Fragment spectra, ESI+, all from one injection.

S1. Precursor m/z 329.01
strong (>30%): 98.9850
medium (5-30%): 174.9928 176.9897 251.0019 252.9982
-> No confident match or formula. tR 36.1 min.

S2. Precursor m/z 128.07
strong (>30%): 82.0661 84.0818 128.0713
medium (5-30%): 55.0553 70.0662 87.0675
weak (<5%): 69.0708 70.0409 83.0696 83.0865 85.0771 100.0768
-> Fragments with one fitting formula: 84.0818 C5H10N+, 82.0661 C5H8N+, 70.0662 C4H8N+. Commonly read as 84.0818 (lysine or pipecolate immonium), though other structures fit. tR 20.9 min.

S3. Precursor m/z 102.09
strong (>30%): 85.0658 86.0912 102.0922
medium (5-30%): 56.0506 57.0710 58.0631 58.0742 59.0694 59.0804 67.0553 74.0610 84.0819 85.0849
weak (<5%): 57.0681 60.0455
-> No confident match or formula. tR 20.9 min.

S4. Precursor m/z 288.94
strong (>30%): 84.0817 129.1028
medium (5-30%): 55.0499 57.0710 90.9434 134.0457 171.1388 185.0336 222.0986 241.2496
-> Fragments with one fitting formula: 84.0817 C5H10N+. Commonly read as 84.0817 (lysine or pipecolate immonium), though other structures fit. tR 13.8 min.

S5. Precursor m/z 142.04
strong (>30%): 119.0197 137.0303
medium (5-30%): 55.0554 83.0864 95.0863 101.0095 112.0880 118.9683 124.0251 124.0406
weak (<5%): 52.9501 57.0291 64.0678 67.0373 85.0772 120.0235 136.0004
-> No confident match or formula. tR 35.1 min.

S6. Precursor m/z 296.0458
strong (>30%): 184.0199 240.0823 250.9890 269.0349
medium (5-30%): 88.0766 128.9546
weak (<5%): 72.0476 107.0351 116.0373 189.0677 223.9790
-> Fragments with one fitting formula: 88.0766 C4H10NO+. tR 25.5 min.

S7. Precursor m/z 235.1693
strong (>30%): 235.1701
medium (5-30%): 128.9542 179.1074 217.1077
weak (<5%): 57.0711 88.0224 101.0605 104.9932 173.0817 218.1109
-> Fragments with one fitting formula: 101.0605 C5H9O2+. tR 29.7 min.

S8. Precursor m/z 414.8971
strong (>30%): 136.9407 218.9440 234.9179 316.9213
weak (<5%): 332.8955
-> Likely inorganic or metal-containing ion. tR 14.0 min.

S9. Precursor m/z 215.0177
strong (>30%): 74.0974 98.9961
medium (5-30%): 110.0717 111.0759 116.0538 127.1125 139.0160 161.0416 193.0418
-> Unassigned. tR 13.6 min.

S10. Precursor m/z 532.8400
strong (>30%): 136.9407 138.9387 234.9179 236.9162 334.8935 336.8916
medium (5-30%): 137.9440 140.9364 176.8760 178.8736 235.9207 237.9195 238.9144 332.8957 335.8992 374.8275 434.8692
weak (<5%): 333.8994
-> Likely inorganic or metal-containing ion. tR 14.4 min.

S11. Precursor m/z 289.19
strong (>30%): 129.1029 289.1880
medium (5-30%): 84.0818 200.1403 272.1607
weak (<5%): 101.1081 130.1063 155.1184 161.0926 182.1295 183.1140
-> Fragments with one fitting formula: 129.1029 C6H13N2O+, 101.1081 C5H13N2+, 84.0818 C5H10N+. Commonly read as 84.0818 (lysine or pipecolate immonium), though other structures fit. tR 13.7 min.

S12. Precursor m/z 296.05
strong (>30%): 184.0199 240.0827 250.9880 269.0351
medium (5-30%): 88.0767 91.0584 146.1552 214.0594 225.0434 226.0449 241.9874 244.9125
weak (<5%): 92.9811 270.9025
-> Fragments with one fitting formula: 88.0767 C4H10NO+. tR 37.5 min.

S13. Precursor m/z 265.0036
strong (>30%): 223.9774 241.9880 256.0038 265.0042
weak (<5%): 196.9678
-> Likely iron adduct ion: FeC10H11NO4+. tR 18.4 min.

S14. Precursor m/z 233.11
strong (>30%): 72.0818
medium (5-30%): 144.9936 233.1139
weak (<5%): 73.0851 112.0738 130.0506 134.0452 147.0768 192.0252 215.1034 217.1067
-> Fragments with one fitting formula: 72.0818 C4H10N+. tR 13.7 min.

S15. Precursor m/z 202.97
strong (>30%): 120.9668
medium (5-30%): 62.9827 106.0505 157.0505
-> Likely inorganic or metal-containing ion. tR 15.8 min.

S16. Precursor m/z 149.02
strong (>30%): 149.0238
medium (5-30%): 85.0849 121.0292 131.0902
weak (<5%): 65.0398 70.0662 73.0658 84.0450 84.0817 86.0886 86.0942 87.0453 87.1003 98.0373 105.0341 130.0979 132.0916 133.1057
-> No annotation. tR 21.2 min.

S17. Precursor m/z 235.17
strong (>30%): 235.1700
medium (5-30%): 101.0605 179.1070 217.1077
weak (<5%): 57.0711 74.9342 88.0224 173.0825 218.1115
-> Fragments with one fitting formula: 101.0605 C5H9O2+. tR 42.9 min.

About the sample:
Source: Avena barbata
Mass spectrometer: Q Exactive
Preparation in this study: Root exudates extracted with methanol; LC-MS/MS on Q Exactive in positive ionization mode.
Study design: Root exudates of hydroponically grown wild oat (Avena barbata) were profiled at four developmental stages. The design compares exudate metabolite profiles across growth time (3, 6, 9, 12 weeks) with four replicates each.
Time: 9 weeks
Material: root exudate
Setting: hydroponic culture
Extract: methanol
Method: positive mode, MS/MS, Q Exactive
Data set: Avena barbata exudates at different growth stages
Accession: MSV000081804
